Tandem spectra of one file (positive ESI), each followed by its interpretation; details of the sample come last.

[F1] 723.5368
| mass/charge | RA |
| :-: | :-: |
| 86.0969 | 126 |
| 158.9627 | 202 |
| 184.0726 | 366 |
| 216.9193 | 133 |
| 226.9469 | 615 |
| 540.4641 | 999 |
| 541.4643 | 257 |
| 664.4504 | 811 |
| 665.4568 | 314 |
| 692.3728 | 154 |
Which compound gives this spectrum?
Ion formula probably C39H77N2NaO6P+. This ion alone may not settle the call. Elutes at 12.1 min.

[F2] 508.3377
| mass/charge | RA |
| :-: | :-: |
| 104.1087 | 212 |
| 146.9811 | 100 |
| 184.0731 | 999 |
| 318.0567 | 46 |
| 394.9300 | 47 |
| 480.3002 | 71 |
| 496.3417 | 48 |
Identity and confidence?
Probably LPC 17:1, C25H50NO7P, as [M+H]+. (p = 0.81). Elutes at 6.4 min.
Peaks:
- 184.0731 = C5H15NO4P+

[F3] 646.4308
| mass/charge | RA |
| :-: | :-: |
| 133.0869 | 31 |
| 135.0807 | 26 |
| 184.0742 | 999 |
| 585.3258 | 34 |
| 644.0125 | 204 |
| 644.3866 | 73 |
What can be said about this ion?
Candidate ion formulas, none certain: C37H60NO8+ (score 0.09, explains 60%). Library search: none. Elutes at 7.5 min.

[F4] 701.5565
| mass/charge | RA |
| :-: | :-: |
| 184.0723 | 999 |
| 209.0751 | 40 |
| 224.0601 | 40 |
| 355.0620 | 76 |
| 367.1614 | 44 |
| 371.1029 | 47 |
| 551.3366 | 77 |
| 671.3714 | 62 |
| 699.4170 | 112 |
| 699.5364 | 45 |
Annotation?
Ion formula C39H78N2O6P+; adduct and structure open. Elutes at 10.4 min.

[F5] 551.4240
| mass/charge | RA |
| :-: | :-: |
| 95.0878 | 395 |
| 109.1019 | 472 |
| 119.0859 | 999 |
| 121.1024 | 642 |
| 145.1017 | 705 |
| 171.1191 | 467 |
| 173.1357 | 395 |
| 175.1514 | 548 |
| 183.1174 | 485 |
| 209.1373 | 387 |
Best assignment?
Ion formula probably C40H55O+. Elutes at 9.2 min.

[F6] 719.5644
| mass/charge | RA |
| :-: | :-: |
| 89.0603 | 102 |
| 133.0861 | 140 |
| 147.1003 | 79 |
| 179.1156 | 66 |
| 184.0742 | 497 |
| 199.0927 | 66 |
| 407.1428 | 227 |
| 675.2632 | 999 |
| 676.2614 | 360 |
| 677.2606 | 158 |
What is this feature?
Fragments with one fitting formula: 133.0861 C6H13O3+, 89.0603 C4H9O2+. No confident formula. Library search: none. Elutes at 8.8 min.

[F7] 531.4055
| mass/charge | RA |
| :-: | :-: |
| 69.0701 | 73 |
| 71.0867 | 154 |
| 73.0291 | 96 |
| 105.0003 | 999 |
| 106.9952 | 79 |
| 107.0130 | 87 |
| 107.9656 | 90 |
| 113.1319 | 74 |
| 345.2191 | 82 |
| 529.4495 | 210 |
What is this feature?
Ion formula probably C30H59O5S+. (p = 0.67). Elutes at 10.0 min.
Peaks:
- 113.1319 = C8H17+
- 105.0003 = C3H5O2S+
- 73.0291 = C3H5O2+
- 71.0867 = C5H11+
- 69.0701 = C5H9+
Ranked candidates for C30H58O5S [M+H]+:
- Didodecyl 3,3'-sulphinylbispropionate, CCCCCCCCCCCCOC(=O)CC[S+]([O-])CCC(=O)OCCCCCCCCCCCC (0.39)
- CCCCCCCCCCCCOC(=O)CCSCCC(OCCCCCCCCCCCC)=[O+][O-] (0.04)
- dibutyl 2-(1-hexadecoxyethylsulfanyl)butanedioate, CCCCCCCCCCCCCCCCOC(C)SC(CC(=O)OCCCC)C(=O)OCCCC (0.03)
- not listed (0.54)

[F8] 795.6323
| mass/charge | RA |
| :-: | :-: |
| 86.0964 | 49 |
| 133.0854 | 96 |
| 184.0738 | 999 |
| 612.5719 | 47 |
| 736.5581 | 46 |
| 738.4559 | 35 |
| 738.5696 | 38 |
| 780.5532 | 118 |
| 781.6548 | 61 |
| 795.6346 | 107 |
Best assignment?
Ion formula probably C44H89N2NaO6P+. This ion alone may not settle the call. (p = 0.89). Elutes at 9.1 min.
Peaks:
- 795.6346 = precursor
- 86.0964 = C5H12N+

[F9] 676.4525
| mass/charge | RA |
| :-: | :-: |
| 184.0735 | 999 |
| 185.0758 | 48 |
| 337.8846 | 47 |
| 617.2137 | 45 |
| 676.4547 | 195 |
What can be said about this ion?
Ion formula probably C35H67NO9P+. Class: Glycerophospholipids. (p = 0.79). Elutes at 7.6 min.
Peaks:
- 676.4547 = precursor
- 184.0735 = C5H15NO4P+

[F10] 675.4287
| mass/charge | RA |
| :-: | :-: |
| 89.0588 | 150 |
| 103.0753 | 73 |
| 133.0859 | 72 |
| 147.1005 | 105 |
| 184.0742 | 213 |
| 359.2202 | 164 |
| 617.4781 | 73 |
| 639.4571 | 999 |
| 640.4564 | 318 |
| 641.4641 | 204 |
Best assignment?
Mass differences fit HCl to 639.4571. Fragments with one fitting formula: 103.0753 C5H11O2+. No confident formula. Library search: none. Elutes at 9.1 min.

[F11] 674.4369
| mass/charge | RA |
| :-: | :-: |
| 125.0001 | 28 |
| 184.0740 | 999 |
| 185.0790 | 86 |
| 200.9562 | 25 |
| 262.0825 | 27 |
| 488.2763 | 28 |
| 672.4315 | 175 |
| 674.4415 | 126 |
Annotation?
Ion formula probably C35H65NO9P+. Class: Glycerophospholipids. (p = 0.84). Elutes at 7.2 min.
Peaks:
- 674.4415 = precursor
- 184.0740 = C5H15NO4P+

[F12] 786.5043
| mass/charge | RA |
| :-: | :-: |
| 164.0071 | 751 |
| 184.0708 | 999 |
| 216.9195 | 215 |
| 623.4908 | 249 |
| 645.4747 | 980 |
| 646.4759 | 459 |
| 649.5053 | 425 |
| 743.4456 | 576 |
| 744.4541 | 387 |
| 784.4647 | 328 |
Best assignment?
Ion formula probably C43H74NNaO8P+. This ion alone may not settle the call. Elutes at 12.1 min.

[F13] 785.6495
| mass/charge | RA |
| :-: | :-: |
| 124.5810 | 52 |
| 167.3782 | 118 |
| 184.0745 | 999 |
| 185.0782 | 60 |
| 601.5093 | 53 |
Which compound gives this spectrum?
Ion C45H90N2O6P+, likely [M+H]+ of C45H89N2O6P; structure open. Class: Sphingolipids. (p = 0.93). Elutes at 7.6 min.
Peaks:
- 601.5093 = C34H70N2O4P+ (loss of C11H20O2)
- 184.0745 = C5H15NO4P+

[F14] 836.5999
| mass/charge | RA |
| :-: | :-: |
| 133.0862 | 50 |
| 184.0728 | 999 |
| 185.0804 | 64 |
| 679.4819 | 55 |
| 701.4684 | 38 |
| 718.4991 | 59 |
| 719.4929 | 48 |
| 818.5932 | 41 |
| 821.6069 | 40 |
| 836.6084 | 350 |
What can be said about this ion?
Ion formula probably C44H87NO11P+. (p = 0.74). Elutes at 8.1 min.
Peaks:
- 836.6084 = precursor
- 818.5932 = C44H85NO10P+ (loss of H2O)
- 184.0728 = C9H12O4+•

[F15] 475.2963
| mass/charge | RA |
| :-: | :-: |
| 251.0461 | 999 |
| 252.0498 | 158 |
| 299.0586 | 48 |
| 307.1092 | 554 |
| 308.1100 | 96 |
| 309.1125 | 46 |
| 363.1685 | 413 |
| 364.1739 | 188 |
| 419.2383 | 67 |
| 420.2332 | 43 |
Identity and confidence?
Ion formula probably C28H44O4P+. The call may need more than this one scan. Elutes at 7.8 min.

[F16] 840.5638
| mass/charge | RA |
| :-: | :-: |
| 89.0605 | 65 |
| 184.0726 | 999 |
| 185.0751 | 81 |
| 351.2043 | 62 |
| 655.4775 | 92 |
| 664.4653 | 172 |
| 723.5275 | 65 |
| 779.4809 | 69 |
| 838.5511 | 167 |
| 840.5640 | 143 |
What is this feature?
Ion formula probably C46H81NO10P+. What was isolated is the M+2 isotope of that ion. Elutes at 9.6 min.

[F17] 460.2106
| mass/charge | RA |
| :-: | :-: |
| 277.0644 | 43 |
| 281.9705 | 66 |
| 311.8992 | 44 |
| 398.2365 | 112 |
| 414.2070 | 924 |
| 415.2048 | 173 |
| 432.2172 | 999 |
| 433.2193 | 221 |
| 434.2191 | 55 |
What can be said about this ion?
Mass differences fit CO to 432.2172, CH2O2 to 414.2070. Candidate ion formulas, none certain: C20H34N3O7S+ (score 0.27, explains 58%). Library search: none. Elutes at 5.6 min.

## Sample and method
Organism or sample type: Homo sapiens
Acquired on: maXis
Clinical group: inflammatory bowel disease
Material: blood serum
Data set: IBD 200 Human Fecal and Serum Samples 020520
